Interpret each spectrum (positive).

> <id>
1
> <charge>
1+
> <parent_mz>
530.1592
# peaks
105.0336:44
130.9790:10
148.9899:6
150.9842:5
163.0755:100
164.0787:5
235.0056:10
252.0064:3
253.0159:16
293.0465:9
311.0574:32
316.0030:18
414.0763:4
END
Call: Formula candidates: C25H28N3O8S+, score 0.12. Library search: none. RT = 4.3 min

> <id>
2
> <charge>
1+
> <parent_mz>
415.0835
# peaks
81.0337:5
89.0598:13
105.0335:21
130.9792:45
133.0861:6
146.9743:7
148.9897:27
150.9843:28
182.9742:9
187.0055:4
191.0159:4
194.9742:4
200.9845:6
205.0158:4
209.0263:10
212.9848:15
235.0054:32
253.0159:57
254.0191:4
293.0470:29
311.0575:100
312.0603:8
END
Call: Likely iron adduct ion: FeC17H26NO5Cl+. (p = 0.63). RT = 4.3 min

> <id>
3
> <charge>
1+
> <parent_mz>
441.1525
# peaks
57.0340:3 "C3H5O+"
59.0497:26 "C3H7O+"
79.0544:2 "C6H7+"
81.0701:3 "C6H9+"
89.0599:6 "C4H9O2+"
95.0492:3 "C6H7O+"
95.0858:7 "C7H11+"
97.0650:3 "C6H9O+"
105.0343:2 "C7H5O+"
107.0858:2 "C8H11+"
109.0648:3 "C7H9O+"
115.0757:9 "C6H11O2+"
117.0912:7 "C6H13O2+"
125.0965:3 "C8H13O+"
145.1013:2 "C11H13+"
149.0594:2 "C9H9O2+"
149.0968:2 "C10H13O+"
167.1067:2 "C10H15O2+"
197.0129:3
267.1209:5 "C12H20NaO5+"
319.1163:2 "C15H20NaO6+"
441.1532:100 "precursor"
END
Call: Best ion formula, uncertain: C22H26NaO8+. (p = 0.87). RT = 4.3 min.
Candidates for C22H26O8 [M+Na]+, with the chance of each: syringaresinol, COc1cc(C2OCC3C(c4cc(OC)c(O)c(OC)c4)OCC23)cc(OC)c1O, p=10%; something else, p=90%

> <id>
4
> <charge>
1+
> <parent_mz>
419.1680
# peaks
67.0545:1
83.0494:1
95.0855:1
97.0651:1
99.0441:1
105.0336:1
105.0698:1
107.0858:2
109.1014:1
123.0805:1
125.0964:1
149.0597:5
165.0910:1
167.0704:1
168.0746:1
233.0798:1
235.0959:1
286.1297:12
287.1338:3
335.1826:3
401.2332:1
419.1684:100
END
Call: Best ion formula, uncertain: C22H27O8+. This ion alone may not settle the call. RT = 4.3 min

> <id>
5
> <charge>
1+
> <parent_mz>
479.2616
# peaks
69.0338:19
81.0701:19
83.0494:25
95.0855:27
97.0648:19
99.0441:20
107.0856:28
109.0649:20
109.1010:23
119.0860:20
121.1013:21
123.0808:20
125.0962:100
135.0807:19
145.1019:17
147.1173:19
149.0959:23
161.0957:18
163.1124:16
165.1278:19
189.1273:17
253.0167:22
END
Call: Small ions: 165.1278 C11H17O+, 163.1124 C11H15O+, 147.1173 C11H15+, 145.1019 C11H13+, 135.0807 C9H11O+, 125.0962 C8H13O+, 123.0808 C8H11O+, 121.1013 C9H13+, 119.0860 C9H11+, 109.1010 C8H13+, 109.0649 C7H9O+, 107.0856 C8H11+, 99.0441 C5H7O2+, 97.0648 C6H9O+, 95.0855 C7H11+, 83.0494 C5H7O+, 81.0701 C6H9+, 69.0338 C4H5O+. Formula candidates: C26H39O8+, score 0.13; C24H40NaO8+, score 0.12. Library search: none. RT = 4.3 min

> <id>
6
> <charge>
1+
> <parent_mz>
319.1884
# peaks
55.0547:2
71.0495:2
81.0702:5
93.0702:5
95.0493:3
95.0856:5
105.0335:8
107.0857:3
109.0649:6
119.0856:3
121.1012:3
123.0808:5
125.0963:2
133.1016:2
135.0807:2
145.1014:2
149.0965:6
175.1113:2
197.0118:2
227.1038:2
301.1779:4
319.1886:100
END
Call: Losses from the precursor: H2O to 301.1779. Small ions: 149.0965 C10H13O+, 135.0807 C9H11O+, 133.1016 C10H13+, 125.0963 C8H13O+, 123.0808 C8H11O+, 121.1012 C9H13+, 119.0856 C9H11+, 109.0649 C7H9O+, 107.0857 C8H11+, 95.0856 C7H11+, 95.0493 C6H7O+, 93.0702 C7H9+, 81.0702 C6H9+, 71.0495 C4H7O+, 55.0547 C4H7+. Formula candidates: C17H28NaO4+, score 0.13. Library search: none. RT = 4.3 min

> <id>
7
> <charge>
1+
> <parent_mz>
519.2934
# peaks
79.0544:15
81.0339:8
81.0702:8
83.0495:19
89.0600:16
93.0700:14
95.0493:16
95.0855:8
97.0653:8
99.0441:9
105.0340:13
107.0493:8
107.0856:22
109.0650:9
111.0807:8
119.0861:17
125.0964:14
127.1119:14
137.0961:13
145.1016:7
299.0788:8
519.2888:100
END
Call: Small ions: 145.1016 C11H13+, 137.0961 C9H13O+, 127.1119 C8H15O+, 125.0964 C8H13O+, 119.0861 C9H11+, 111.0807 C7H11O+, 109.0650 C7H9O+, 107.0856 C8H11+, 107.0493 C7H7O+, 99.0441 C5H7O2+, 97.0653 C6H9O+, 95.0855 C7H11+, 95.0493 C6H7O+, 93.0700 C7H9+, 89.0600 C4H9O2+, 83.0495 C5H7O+, 81.0702 C6H9+, 81.0339 C5H5O+, 79.0544 C6H7+. Often a marker: 89.0600 (polyethylene glycol unit); isomers are possible. Formula candidates: C29H43O8+, score 0.37. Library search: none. RT = 4.3 min

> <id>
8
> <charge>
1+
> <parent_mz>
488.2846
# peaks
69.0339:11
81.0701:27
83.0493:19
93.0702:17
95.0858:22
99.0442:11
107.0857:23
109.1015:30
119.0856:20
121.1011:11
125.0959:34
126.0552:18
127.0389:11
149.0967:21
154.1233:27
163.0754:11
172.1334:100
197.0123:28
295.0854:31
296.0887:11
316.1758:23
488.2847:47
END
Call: Small ions: 172.1334 C9H18NO2+, 154.1233 C9H16NO+, 149.0967 C10H13O+, 127.0389 C6H7O3+, 126.0552 C6H8NO2+, 121.1011 C9H13+, 119.0856 C9H11+, 109.1015 C8H13+, 107.0857 C8H11+, 99.0442 C5H7O2+, 95.0858 C7H11+, 93.0702 C7H9+, 83.0493 C5H7O+, 81.0701 C6H9+, 69.0339 C4H5O+. No confident formula. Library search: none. RT = 4.3 min

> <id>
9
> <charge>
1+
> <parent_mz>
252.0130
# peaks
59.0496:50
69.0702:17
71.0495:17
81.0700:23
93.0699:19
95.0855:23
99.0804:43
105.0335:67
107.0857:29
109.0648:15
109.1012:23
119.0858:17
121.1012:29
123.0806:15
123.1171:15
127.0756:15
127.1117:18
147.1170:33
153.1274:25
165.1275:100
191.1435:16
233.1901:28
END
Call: No confident formula. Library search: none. RT = 4.3 min

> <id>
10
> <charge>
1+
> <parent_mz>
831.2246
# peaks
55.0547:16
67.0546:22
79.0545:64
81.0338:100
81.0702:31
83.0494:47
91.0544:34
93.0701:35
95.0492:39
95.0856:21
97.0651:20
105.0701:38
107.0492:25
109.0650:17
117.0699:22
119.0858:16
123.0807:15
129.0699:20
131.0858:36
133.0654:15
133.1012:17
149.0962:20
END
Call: Small ions: 149.0962 C10H13O+, 133.1012 C10H13+, 131.0858 C10H11+, 129.0699 C10H9+, 123.0807 C8H11O+, 119.0858 C9H11+, 117.0699 C9H9+, 109.0650 C7H9O+, 107.0492 C7H7O+, 105.0701 C8H9+, 97.0651 C6H9O+, 95.0856 C7H11+, 95.0492 C6H7O+, 93.0701 C7H9+, 91.0544 C7H7+, 83.0494 C5H7O+, 81.0702 C6H9+, 81.0338 C5H5O+, 79.0545 C6H7+, 67.0546 C5H7+, 55.0547 C4H7+. Often a marker: 91.0544 (benzyl or tropylium); isomers are possible. No confident formula. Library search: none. RT = 4.4 min

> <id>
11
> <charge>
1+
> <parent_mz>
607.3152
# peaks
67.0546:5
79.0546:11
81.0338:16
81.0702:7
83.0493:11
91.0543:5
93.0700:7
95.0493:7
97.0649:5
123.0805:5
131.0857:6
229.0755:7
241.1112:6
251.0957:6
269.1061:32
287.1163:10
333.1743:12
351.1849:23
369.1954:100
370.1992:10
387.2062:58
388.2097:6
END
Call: Small ions: 131.0857 C10H11+, 95.0493 C6H7O+, 93.0700 C7H9+, 91.0543 C7H7+, 83.0493 C5H7O+, 81.0702 C6H9+, 81.0338 C5H5O+, 79.0546 C6H7+, 67.0546 C5H7+. Formula candidates: C29H53O9P2+, score 0.39. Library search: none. RT = 4.4 min

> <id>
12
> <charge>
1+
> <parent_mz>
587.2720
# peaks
69.0339:100 "C4H5O+"
79.0545:16 "C6H7+"
81.0337:22 "C5H5O+"
81.0700:9 "C6H9+"
83.0493:15 "C5H7O+"
89.0599:11 "C4H9O2+"
91.0543:17 "C7H7+"
93.0701:16 "C7H9+"
95.0493:14 "C6H7O+"
105.0700:10 "C8H9+"
107.0493:16 "C7H7O+"
117.0699:13 "C9H9+"
119.0856:9 "C9H11+"
121.0650:10 "C8H9O+"
129.0700:7 "C10H9+"
131.0855:14 "C10H11+"
145.1016:15 "C11H13+"
159.1172:8 "C12H15+"
181.1016:8 "C14H13+"
209.1330:8 "C16H17+"
227.1436:22 "C16H19O+"
287.1640:9 "C18H23O3+"
END
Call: C28H43O13+; most likely C28H42O13 as [M+H]+. No structure assigned. (p = 0.86). RT = 4.4 min

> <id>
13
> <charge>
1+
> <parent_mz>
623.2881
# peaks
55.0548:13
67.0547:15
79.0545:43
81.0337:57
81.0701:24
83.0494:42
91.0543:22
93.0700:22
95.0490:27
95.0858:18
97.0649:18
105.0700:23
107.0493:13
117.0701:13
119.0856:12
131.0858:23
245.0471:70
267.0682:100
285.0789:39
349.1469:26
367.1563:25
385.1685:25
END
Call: Formula candidates: C32H47O10S+, score 0.55. Top candidate: [M+H]+ of C32H46O10S. Assuming C32H47O10S+: fragment formulas: 385.1685 C19H29O6S+, 367.1563 C19H27O5S+, 349.1469 C19H25O4S+, 285.0789 C13H17O5S+, 267.0682 C13H15O4S+, 245.0471 C10H13O5S+, 131.0858 C10H11+, 119.0856 C9H11+, 117.0701 C9H9+, 107.0493 C7H7O+, 105.0700 C8H9+, 97.0649 C6H9O+, 95.0858 C7H11+, 95.0490 C6H7O+, 93.0700 C7H9+, 91.0543 C7H7+, 83.0494 C5H7O+, 81.0701 C6H9+, 81.0337 C5H5O+, 79.0545 C6H7+, 67.0547 C5H7+, 55.0548 C4H7+. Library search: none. RT = 4.4 min

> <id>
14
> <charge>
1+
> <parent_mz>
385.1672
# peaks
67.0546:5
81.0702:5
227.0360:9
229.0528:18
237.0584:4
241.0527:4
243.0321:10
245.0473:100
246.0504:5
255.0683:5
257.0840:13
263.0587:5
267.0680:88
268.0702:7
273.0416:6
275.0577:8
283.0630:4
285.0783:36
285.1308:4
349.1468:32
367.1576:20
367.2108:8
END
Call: Losses from the precursor: H2O to 367.1576, 2 H2O to 349.1468. Small ions: 81.0702 C6H9+. Formula candidates: C19H29O6S+, score 0.38; C22H26ClN2O2+, score 0.28. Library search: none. RT = 4.4 min

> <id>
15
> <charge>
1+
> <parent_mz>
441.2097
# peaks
59.0496:9 "C3H7O+"
67.0545:12 "C5H7+"
71.0496:9 "C4H7O+"
81.0701:27 "C6H9+"
83.0856:9 "C6H11+"
93.0700:12 "C7H9+"
95.0492:25 "C6H7O+"
95.0855:14 "C7H11+"
97.0649:11 "C6H9O+"
99.0440:21 "C5H7O2+"
99.0806:10 "C6H11O+"
107.0858:12 "C8H11+"
109.0650:32 "C7H9O+"
109.1016:9 "C8H13+"
117.0704:9 "C9H9+"
119.0856:10 "C9H11+"
123.0806:13 "C8H11O+"
125.0964:21 "C8H13O+"
133.1015:14 "C10H13+"
149.0966:10 "C10H13O+"
161.0966:10 "C11H13O+"
441.2103:100 "precursor"
END
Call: C20H34NaO9+; most likely C20H34O9 as [M+Na]+. No structure assigned. A better scan would help confirm this. (p = 0.89). RT = 4.4 min

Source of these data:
Acquired on: Q Exactive
Run type: blank
Method: C18 RP-UHPLC Q Exactive positive
Title: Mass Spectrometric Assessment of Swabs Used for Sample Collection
Tags: Swab, metabolomics, GNPS, feces
